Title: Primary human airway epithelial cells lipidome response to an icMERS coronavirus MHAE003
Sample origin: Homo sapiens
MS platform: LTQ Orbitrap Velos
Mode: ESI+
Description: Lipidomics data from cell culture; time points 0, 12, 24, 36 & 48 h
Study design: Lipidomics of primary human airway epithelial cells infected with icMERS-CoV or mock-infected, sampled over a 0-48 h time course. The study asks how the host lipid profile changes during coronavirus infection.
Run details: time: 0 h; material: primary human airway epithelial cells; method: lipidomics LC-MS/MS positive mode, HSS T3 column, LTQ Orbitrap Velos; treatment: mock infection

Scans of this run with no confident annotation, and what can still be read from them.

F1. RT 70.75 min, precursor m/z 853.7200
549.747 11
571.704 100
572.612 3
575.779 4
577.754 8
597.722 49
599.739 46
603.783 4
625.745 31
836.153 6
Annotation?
Composition C53H98NaO6+; not identified further. A better scan would help confirm this.

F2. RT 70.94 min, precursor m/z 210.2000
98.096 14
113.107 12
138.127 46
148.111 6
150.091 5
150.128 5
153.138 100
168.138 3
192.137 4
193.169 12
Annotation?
Formula: undetermined. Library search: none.

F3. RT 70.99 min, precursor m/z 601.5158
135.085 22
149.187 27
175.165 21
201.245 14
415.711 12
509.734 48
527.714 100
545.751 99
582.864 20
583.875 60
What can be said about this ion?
Best ion formula, uncertain: C39H69O4+.
